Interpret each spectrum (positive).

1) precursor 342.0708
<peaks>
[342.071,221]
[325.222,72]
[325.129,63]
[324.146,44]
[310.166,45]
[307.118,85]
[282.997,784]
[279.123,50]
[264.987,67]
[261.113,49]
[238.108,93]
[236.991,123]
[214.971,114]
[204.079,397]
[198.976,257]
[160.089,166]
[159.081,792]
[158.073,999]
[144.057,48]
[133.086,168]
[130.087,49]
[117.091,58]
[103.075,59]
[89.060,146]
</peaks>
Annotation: Tentative composition C15H21BrNO3+. (p = 0.65). Retention time: 4.5 min.
Peaks: 103.075 C5H11O2+; 117.091 C6H13O2+; 130.087 C6H12NO2+; 158.073 C11H10O+•; 159.081 C11H11O+; 160.089 C11H12O+•; 198.976 C8H8BrO+; 204.079 C12H12O3+•; 214.971 C8H8BrO2+; 236.991 C11H10BrO+; 264.987 C12H10BrO2+ (C3H11NO lost); 282.997 C12H12BrO3+ (C3H9N lost); 342.071 C15H21BrNO3+ (precursor)

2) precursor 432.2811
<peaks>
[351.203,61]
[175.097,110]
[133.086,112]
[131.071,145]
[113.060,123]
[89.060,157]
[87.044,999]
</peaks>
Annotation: [M+NH4]+ of C18H38O10, probably Nonaethylene glycol, OCCOCCOCCOCCOCCOCCOCCOCCOCCO. Likely class: Organooxygen compounds. (p = 0.79). Retention time: 4.5 min.
Candidates for C18H38O10 [M+NH4]+, with the chance of each: Nonaethylene glycol, OCCOCCOCCOCCOCCOCCOCCOCCOCCO: 0.79; none of these: 0.21
Peaks: 87.044 C4H7O2+; 89.060 C4H9O2+; 113.060 C6H9O2+; 131.071 C6H11O3+; 133.086 C6H13O3+; 175.097 C8H15O4+; 351.203 C16H31O8+ (C2H11NO2 lost)

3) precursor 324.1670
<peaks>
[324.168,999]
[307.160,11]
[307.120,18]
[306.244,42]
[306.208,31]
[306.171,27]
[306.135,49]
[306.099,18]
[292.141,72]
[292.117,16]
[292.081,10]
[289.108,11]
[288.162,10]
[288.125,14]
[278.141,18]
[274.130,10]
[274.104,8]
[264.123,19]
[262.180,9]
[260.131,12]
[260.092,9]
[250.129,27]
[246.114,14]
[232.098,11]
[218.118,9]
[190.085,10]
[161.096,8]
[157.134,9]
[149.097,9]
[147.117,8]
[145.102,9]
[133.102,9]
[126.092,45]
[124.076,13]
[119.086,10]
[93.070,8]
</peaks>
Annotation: Losses from the precursor: CH4O to 292.141. Fragments with one fitting formula: 157.134 C8H17N2O+, 149.097 C10H13O+, 147.117 C11H15+, 145.102 C11H13+, 133.102 C10H13+, 126.092 C7H12NO+, 124.076 C7H10NO+, 119.086 C9H11+, 93.070 C7H9+. Retention time: 4.5 min.

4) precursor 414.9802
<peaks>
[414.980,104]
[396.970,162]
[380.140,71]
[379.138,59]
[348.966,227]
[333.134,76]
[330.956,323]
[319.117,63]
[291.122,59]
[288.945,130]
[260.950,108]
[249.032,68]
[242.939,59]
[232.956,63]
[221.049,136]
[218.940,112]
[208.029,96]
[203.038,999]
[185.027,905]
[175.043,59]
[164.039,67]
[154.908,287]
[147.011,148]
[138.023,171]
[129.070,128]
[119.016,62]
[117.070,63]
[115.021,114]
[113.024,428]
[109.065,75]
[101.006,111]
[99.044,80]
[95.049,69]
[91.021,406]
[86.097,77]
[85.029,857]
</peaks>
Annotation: Losses from the precursor: H2O to 396.970. Fragments with one fitting formula: 129.070 C10H9+, 117.070 C9H9+, 113.024 C5H5O3+, 109.065 C7H9O+, 99.044 C5H7O2+, 95.049 C6H7O+, 86.097 C5H12N+, 85.029 C4H5O2+. Retention time: 4.6 min.

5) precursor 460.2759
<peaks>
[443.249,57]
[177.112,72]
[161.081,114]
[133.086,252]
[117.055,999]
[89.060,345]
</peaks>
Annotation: [M+NH4]+ of C19H38O11, probably COC(=O)COCCOCCOCCOCCOCCOCCOCCOCCO. (p = 0.74). Retention time: 4.6 min.
Candidates for C19H38O11 [M+NH4]+, with the chance of each: COC(=O)COCCOCCOCCOCCOCCOCCOCCOCCO: 0.74; O=C(O)CCOCCOCCOCCOCCOCCOCCOCCOCCO: 0.05; none of these: 0.21
Peaks: 89.060 C4H9O2+; 117.055 C5H9O3+; 133.086 C6H13O3+; 161.081 C7H13O4+; 177.112 C8H17O4+; 443.249 C19H39O11+ (NH3 lost)

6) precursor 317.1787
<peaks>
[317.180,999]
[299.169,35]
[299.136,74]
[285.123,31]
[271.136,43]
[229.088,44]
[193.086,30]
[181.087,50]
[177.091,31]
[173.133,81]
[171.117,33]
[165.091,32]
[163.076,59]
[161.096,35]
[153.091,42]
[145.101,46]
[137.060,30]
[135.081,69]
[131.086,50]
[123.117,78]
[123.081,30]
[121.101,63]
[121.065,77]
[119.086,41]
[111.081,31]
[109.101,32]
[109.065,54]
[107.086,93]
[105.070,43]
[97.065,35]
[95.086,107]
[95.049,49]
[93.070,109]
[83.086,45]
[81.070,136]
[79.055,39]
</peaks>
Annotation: Tentative composition C16H29O4S+. Another ion of the same compound would help confirm this. (p = 0.72). Retention time: 4.6 min.
Peaks: 79.055 C6H7+; 81.070 C6H9+; 83.086 C6H11+; 93.070 C7H9+; 95.049 C6H7O+; 95.086 C7H11+; 97.065 C6H9O+; 105.070 C8H9+; 107.086 C8H11+; 109.065 C7H9O+; 109.101 C8H13+; 111.081 C7H11O+; 119.086 C9H11+; 121.065 C8H9O+; 121.101 C9H13+; 123.081 C8H11O+; 123.117 C9H15+; 131.086 C10H11+; 135.081 C9H11O+; 137.060 C8H9O2+; 145.101 C11H13+; 153.091 C9H13O2+; 161.096 C11H13O+; 163.076 C10H11O2+; 165.091 C10H13O2+; 171.117 C13H15+; 173.133 C13H17+; 181.087 C10H13O3+; 271.136 C14H23O3S+ (C2H6O lost); 317.180 C16H29O4S+ (precursor)

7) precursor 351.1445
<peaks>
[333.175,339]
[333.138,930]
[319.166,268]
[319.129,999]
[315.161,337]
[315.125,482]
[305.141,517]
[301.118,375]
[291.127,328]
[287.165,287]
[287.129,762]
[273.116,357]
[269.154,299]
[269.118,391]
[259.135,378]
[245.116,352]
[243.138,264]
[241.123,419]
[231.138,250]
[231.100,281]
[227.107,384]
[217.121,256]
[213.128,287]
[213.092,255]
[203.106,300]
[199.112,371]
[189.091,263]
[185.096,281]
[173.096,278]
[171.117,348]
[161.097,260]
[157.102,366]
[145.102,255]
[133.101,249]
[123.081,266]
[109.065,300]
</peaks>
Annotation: Losses from the precursor: CH2O2 + H2O to 287.129, C6H10O5 to 189.091. Fragments with one fitting formula: 171.117 C13H15+, 157.102 C12H13+, 145.102 C11H13+, 133.101 C10H13+, 123.081 C8H11O+, 109.065 C7H9O+. Retention time: 4.6 min.

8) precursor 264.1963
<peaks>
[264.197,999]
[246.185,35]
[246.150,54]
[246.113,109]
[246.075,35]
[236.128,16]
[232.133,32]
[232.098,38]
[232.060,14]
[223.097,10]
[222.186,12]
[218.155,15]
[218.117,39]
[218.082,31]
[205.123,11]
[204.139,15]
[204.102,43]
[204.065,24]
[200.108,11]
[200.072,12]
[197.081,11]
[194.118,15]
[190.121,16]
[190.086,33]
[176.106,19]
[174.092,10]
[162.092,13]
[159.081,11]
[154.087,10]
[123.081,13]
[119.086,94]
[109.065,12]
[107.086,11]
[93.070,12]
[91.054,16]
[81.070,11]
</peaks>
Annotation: Composition C16H26NO2+; not identified further. Retention time: 4.6 min.

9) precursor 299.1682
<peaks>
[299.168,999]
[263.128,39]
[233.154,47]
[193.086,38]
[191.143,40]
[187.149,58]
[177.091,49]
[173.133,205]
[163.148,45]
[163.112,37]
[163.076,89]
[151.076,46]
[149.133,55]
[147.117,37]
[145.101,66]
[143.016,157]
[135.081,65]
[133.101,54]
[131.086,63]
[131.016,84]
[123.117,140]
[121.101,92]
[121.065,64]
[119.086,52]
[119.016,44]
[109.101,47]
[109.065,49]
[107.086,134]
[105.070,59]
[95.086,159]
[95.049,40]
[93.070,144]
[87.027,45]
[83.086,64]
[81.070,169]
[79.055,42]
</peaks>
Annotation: Tentative composition C16H27O3S+. (p = 0.75). Retention time: 4.6 min.
Peaks: 79.055 C6H7+; 81.070 C6H9+; 83.086 C6H11+; 87.027 C4H7S+; 93.070 C7H9+; 95.049 C6H7O+; 95.086 C7H11+; 105.070 C8H9+; 107.086 C8H11+; 109.065 C7H9O+; 109.101 C8H13+; 119.016 C4H7O2S+; 119.086 C9H11+; 121.065 C8H9O+; 121.101 C9H13+; 123.117 C9H15+; 131.016 C5H7O2S+; 131.086 C10H11+; 133.101 C10H13+; 135.081 C9H11O+; 143.016 C6H7O2S+; 145.101 C11H13+; 147.117 C11H15+; 149.133 C11H17+; 151.076 C9H11O2+; 163.076 C10H11O2+; 163.112 C11H15O+; 163.148 C12H19+; 173.133 C13H17+; 177.091 C11H13O2+; 187.149 C14H19+; 191.143 C13H19O+; 193.086 C11H13O3+; 233.154 C15H21O2+ (CH6OS lost); 299.168 C16H27O3S+ (precursor)

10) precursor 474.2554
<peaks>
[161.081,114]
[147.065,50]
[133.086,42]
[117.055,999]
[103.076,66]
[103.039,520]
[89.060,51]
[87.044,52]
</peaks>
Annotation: [M+NH4]+ of C19H36O12, probably COC(=O)COCCOCCOCCOCCOCCOCCOCCOCC(=O)O. Likely class: Carboxylic acids and derivatives. (p = 0.72). Retention time: 4.7 min.
Candidates for C19H36O12 [M+NH4]+, with the chance of each: COC(=O)COCCOCCOCCOCCOCCOCCOCCOCC(=O)O: 0.72; none of these: 0.28
Peaks: 87.044 C4H7O2+; 89.060 C4H9O2+; 103.039 C4H7O3+; 103.076 C5H11O2+; 117.055 C5H9O3+; 133.086 C6H13O3+; 147.065 C6H11O4+; 161.081 C7H13O4+

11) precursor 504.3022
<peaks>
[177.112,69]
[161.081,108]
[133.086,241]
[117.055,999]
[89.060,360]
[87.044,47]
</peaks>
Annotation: [M+NH4]+ of C21H42O12, probably COC(=O)COCCOCCOCCOCCOCCOCCOCCOCCOCCO. (p = 0.79). Retention time: 4.7 min.
Candidates for C21H42O12 [M+NH4]+, with the chance of each: COC(=O)COCCOCCOCCOCCOCCOCCOCCOCCOCCO: 0.79; none of these: 0.21
Peaks: 87.044 C4H7O2+; 89.060 C4H9O2+; 117.055 C5H9O3+; 133.086 C6H13O3+; 161.081 C7H13O4+; 177.112 C8H17O4+

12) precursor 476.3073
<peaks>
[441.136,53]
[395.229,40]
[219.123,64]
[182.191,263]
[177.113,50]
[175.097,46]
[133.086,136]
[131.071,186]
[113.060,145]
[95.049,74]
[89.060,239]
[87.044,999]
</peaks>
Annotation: Tentative composition C20H46NO11+. (p = 0.85). Retention time: 4.7 min.
Peaks: 87.044 C4H7O2+; 89.060 C4H9O2+; 95.049 C6H7O+; 113.060 C6H9O2+; 131.071 C6H11O3+; 133.086 C6H13O3+; 175.097 C8H15O4+; 177.113 C8H17O4+; 182.191 C12H24N+; 219.123 C10H19O5+; 395.229 C18H35O9+ (C2H11NO2 lost)

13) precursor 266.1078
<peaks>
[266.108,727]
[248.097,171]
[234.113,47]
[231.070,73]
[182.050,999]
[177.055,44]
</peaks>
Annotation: [M+H]+ of C11H15N5OS, probably CSc1nc(NCC=C(C)CO)c2[nH]cnc2n1. (p = 0.79). Retention time: 4.8 min.
Candidates for C11H15N5OS [M+H]+, with the chance of each: CSc1nc(NCC=C(C)CO)c2[nH]cnc2n1: 0.79; none of these: 0.21
Peaks: 182.050 C6H8N5S+ (C5H8O lost); 231.070 C11H11N4S+ (H2O + NH3 lost); 248.097 C11H14N5S+ (H2O lost); 266.108 C11H16N5OS+ (precursor)

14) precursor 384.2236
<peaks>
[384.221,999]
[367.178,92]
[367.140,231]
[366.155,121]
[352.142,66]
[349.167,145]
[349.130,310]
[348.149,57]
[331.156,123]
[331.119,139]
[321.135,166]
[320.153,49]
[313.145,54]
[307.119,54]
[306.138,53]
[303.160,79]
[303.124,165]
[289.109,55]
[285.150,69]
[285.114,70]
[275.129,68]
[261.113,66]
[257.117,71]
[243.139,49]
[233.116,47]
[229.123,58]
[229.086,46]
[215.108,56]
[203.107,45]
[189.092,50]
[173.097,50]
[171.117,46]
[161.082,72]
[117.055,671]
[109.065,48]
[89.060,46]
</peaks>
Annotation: Likely formula C16H30O9 ([M+NH4]+, ion C16H34NO9+). Retention time: 4.8 min.

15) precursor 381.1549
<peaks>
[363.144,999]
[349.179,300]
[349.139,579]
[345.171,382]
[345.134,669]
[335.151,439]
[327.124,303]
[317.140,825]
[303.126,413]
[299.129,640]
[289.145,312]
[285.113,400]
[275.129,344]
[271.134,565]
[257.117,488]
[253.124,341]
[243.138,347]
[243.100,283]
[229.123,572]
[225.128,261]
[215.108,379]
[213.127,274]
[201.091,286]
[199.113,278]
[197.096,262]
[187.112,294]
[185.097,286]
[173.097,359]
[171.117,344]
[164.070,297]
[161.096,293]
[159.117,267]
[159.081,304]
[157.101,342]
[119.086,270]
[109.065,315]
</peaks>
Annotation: Losses from the precursor: H2O to 363.144, 2 H2O to 345.134, 3 H2O to 327.124, C6H12O6 to 201.091. Fragments with one fitting formula: 171.117 C13H15+, 159.117 C12H15+, 157.101 C12H13+, 119.086 C9H11+, 109.065 C7H9O+. Retention time: 4.8 min.

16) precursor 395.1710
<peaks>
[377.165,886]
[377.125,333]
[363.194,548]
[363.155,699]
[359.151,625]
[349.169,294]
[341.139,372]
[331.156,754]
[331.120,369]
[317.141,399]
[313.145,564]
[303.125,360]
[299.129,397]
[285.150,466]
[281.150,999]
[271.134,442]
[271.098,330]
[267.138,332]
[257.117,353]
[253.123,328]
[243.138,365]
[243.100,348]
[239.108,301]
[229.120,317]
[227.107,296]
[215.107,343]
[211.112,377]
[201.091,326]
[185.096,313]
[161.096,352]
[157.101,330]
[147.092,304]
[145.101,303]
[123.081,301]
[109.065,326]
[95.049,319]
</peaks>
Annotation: Composition C20H27O8+; not identified further. (p = 0.91). Retention time: 4.8 min.
Peaks: 95.049 C6H7O+; 109.065 C7H9O+; 123.081 C8H11O+; 145.101 C11H13+; 157.101 C12H13+; 161.096 C11H13O+; 185.096 C13H13O+; 201.091 C13H13O2+; 211.112 C15H15O+; 215.107 C14H15O2+; 227.107 C15H15O2+; 243.138 C16H19O2+; 253.123 C17H17O2+; 257.117 C16H17O3+; 267.138 C18H19O2+; 271.134 C17H19O3+; 285.150 C18H21O3+; 299.129 C18H19O4+ (C2H8O4 lost); 313.145 C19H21O4+ (CH6O4 lost); 331.156 C19H23O5+ (CH2O2 + H2O lost); 341.139 C20H21O5+ (3 H2O lost)

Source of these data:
Source given for the study: environmental samples
Acquired on: Q Exactive
This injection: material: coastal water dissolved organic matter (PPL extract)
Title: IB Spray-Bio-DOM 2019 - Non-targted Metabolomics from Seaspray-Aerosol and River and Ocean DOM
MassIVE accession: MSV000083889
